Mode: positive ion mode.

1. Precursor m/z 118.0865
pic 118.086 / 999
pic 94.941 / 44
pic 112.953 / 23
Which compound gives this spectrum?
Tentative composition C5H12NO2+. A better scan would help confirm this. RT = 739 s

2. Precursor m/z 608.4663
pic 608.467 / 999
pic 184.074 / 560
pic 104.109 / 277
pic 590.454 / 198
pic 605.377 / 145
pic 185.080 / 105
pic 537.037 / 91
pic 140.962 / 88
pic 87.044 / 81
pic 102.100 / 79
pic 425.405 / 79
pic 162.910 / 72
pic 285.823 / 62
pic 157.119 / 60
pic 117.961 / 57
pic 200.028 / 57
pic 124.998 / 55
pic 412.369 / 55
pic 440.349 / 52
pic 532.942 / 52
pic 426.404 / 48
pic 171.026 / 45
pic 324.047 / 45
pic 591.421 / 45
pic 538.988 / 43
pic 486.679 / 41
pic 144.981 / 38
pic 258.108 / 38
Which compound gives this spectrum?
Likely the lipid LPC 24:0 (C32H66NO7P, [M+H]+). RT = 694 s

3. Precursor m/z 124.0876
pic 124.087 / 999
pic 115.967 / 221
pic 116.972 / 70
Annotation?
Tentative composition C6H10N3+. A better scan would help confirm this. RT = 691 s

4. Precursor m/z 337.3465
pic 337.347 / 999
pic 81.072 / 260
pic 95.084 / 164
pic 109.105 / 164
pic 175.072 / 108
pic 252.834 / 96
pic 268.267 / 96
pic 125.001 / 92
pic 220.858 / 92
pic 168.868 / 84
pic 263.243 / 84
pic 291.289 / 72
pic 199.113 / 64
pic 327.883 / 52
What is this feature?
Tentative composition C23H45O+. A better scan would help confirm this. RT = 708 s

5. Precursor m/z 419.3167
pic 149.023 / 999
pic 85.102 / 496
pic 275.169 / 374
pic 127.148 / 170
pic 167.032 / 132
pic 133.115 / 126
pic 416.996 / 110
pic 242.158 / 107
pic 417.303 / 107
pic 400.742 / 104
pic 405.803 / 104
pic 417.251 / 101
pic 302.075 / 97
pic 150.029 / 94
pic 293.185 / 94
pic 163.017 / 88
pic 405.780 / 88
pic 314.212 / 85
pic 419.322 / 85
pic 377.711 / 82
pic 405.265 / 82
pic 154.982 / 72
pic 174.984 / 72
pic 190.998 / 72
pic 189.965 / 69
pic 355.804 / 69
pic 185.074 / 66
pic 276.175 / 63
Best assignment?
Ion formula C26H43O4+; adduct and structure open. RT = 716 s

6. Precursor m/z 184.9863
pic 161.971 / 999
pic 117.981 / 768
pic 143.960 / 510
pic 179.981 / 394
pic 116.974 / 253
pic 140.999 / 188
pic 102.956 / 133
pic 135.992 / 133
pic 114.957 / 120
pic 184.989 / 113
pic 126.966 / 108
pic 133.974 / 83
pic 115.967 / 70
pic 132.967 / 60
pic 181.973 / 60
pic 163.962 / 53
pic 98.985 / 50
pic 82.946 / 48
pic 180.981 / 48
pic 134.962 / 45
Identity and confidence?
Likely inorganic or metal-containing ion. Estimated probability 0.80. RT = 751 s

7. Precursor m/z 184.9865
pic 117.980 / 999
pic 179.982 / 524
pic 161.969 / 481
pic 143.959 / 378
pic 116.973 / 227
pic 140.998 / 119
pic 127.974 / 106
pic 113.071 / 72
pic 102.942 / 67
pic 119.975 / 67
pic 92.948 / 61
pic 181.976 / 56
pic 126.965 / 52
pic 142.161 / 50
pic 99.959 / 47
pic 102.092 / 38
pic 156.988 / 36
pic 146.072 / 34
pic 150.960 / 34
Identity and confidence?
Likely inorganic or metal-containing ion. Estimated probability 0.80. RT = 749 s

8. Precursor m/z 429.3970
pic 109.101 / 999 <C8H13+>
pic 393.374 / 320 <C26H49O2+ (2 H2O lost)>
pic 127.113 / 210
pic 427.303 / 162
pic 411.387 / 85
pic 412.380 / 75
pic 267.280 / 73
pic 131.108 / 61 <C7H15O2+>
pic 394.394 / 59
pic 110.109 / 55
pic 359.238 / 55
pic 184.087 / 54
pic 87.046 / 48
pic 204.021 / 48
pic 117.960 / 45
pic 273.982 / 39
pic 196.186 / 37
pic 283.106 / 37
pic 125.134 / 36
pic 127.095 / 36
pic 206.996 / 36
pic 407.208 / 36
pic 299.101 / 35
pic 333.281 / 35
pic 363.799 / 33
pic 420.243 / 33
pic 193.057 / 31
pic 268.271 / 31
What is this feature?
Tentative composition C26H53O4+. A better scan would help confirm this. Estimated probability 0.76. RT = 679 s

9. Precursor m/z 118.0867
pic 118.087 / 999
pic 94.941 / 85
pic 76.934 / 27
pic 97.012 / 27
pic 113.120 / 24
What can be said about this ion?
Tentative composition C5H12NO2+. RT = 737 s

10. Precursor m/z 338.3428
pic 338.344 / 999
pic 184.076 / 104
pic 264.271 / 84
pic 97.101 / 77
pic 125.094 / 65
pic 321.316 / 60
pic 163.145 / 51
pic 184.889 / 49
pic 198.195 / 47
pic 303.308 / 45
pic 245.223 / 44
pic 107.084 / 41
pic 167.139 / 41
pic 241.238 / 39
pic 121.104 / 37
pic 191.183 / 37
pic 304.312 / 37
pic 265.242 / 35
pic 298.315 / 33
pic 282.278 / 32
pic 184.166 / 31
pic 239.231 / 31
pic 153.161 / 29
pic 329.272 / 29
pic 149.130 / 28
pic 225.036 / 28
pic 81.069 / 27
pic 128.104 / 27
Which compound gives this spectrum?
Neutral losses: NH3 to 321.316. By mass alone: 97.101 C7H13+. RT = 675 s

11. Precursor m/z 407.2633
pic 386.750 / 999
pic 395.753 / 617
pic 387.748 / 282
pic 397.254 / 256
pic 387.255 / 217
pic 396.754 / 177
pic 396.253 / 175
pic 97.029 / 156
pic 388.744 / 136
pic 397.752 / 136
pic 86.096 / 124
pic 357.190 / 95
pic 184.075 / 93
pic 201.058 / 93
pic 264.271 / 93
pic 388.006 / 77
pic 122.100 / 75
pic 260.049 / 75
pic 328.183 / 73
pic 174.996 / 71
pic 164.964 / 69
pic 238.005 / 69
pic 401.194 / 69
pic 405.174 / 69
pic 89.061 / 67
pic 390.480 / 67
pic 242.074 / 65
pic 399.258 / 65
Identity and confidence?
By mass alone: 97.029 C5H5O2+, 86.096 C5H12N+. RT = 724 s

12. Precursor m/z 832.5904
pic 184.074 / 999 <C5H15NO4P+>
pic 832.584 / 657 <C48H83NO8P+ (precursor)>
pic 773.518 / 232
pic 146.983 / 209
pic 649.516 / 162 <C36H74O7P+>
pic 650.526 / 107
pic 86.096 / 89
pic 829.556 / 67
pic 283.996 / 65 <C10H7NO7P+>
pic 828.554 / 50
pic 774.511 / 49 <C44H73NO8P+ (C4H10 lost)>
pic 628.541 / 46
pic 651.534 / 44
pic 185.081 / 40 <C9H13O4+>
pic 419.253 / 34
pic 478.314 / 34
pic 814.561 / 33
pic 556.592 / 32
pic 735.563 / 32
pic 175.131 / 31
pic 124.997 / 30
pic 340.297 / 30
pic 773.423 / 30
pic 775.549 / 30
pic 792.228 / 30
pic 803.045 / 29
pic 830.479 / 29
pic 186.080 / 28
Annotation?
Likely formula C48H82NO8P ([M+H]+, ion C48H83NO8P+). Class: Glycerophospholipids. A better scan would help confirm this. Estimated probability 0.78. RT = 720 s

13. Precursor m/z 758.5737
pic 184.074 / 999 <C5H15NO4P+>
pic 758.565 / 266 <C42H81NO8P+ (precursor)>
pic 756.575 / 80
pic 617.517 / 72 <C39H69O5+>
pic 146.984 / 53 <C4H4O4P+>
pic 184.043 / 42
pic 185.075 / 36
pic 617.598 / 32
pic 601.537 / 31
pic 574.485 / 29
pic 614.548 / 27
pic 576.498 / 26
pic 615.547 / 26
pic 755.577 / 26
pic 337.272 / 25
pic 598.562 / 24
pic 392.306 / 23
pic 166.065 / 21
pic 577.527 / 21
pic 490.248 / 20
pic 541.886 / 19
pic 124.976 / 18
pic 133.097 / 17
pic 596.936 / 17
pic 575.501 / 17
pic 304.148 / 16
pic 341.301 / 16
pic 300.289 / 16
What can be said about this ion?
Tentative composition C42H81NO8P+. Class: Glycerophospholipids. Estimated probability 0.53. RT = 705 s

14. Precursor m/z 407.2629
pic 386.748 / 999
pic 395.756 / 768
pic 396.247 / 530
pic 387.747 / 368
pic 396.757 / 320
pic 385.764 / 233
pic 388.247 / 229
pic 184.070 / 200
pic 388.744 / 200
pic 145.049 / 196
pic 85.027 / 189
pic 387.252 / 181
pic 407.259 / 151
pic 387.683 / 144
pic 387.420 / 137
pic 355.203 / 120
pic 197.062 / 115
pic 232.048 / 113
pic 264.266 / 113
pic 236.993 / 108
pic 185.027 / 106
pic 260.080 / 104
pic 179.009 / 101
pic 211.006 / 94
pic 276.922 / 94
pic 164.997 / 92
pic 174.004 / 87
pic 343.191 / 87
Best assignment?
Unknown. RT = 726 s

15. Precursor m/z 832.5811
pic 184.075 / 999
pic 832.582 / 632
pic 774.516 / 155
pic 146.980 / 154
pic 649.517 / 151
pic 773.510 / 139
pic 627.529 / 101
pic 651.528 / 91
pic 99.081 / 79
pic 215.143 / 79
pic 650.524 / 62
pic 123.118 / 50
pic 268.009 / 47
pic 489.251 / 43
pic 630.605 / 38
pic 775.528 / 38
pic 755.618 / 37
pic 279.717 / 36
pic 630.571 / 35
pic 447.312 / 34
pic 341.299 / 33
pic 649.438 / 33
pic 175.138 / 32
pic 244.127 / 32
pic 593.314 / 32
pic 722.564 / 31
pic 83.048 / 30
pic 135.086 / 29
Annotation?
Tentative composition C46H84NNaO8P+. RT = 728 s

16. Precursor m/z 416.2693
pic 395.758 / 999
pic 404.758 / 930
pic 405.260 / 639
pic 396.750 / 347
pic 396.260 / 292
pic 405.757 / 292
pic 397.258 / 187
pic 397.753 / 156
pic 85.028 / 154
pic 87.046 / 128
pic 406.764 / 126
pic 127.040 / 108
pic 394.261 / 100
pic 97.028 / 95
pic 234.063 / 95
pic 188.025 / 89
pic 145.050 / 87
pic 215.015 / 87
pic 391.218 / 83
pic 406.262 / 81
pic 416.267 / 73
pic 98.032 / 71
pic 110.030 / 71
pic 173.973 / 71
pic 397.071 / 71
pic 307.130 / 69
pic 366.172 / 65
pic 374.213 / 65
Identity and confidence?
By mass alone: 127.040 C6H7O3+, 85.028 C4H5O2+. RT = 692 s

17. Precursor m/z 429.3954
pic 109.101 / 999 <C8H13+>
pic 127.113 / 385
pic 393.375 / 258 <C26H49O2+ (2 H2O lost)>
pic 411.383 / 242 <C26H51O3+ (H2O lost)>
pic 110.106 / 77
pic 127.148 / 71 <C9H19+>
pic 427.305 / 71
pic 85.101 / 66 <C6H13+>
pic 427.387 / 62
pic 167.005 / 52
pic 267.268 / 49 <C18H35O+>
pic 189.009 / 46
pic 127.088 / 45
pic 320.764 / 43
pic 412.396 / 43
pic 334.175 / 40
pic 146.024 / 37
pic 324.159 / 37
pic 85.072 / 34
pic 364.180 / 34
pic 408.139 / 34
pic 209.088 / 32
pic 258.230 / 32
pic 178.985 / 31
pic 320.786 / 31
pic 127.061 / 29
pic 354.890 / 29
pic 394.384 / 29
What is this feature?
Tentative composition C26H53O4+. A better scan would help confirm this. Estimated probability 0.82. RT = 681 s

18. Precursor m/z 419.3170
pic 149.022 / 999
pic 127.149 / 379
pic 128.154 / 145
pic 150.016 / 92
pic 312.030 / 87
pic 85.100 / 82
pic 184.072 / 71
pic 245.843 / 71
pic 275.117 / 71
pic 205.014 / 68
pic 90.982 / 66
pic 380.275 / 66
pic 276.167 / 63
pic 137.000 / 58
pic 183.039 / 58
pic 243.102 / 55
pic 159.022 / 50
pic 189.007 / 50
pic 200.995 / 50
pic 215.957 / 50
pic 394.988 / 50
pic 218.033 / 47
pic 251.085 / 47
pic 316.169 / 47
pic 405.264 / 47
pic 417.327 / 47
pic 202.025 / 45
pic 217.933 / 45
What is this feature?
Ion formula C26H43O4+; adduct and structure open. RT = 718 s

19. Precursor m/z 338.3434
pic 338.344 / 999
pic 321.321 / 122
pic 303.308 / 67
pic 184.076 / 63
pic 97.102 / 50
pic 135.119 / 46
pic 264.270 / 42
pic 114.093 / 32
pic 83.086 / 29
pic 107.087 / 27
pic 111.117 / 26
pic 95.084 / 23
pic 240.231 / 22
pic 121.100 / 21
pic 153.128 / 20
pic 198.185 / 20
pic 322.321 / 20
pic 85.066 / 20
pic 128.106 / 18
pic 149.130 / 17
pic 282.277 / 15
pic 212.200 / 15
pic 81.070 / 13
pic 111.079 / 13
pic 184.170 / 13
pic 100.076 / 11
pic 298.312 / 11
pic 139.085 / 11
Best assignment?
Neutral losses: H2O + NH3 to 303.308. By mass alone: 153.128 C10H17O+, 111.117 C8H15+, 107.087 C8H11+, 97.102 C7H13+, 85.066 C5H9O+, 83.086 C6H11+, 81.070 C6H9+. RT = 678 s

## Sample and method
Organism: Mus musculus
Instrument: maXis
Study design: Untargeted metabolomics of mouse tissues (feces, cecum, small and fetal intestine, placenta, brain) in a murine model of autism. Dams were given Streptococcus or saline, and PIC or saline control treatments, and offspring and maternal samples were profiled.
Material: fetal intestine
Treatment: saline control
Dataset: CalTech murine model autism study
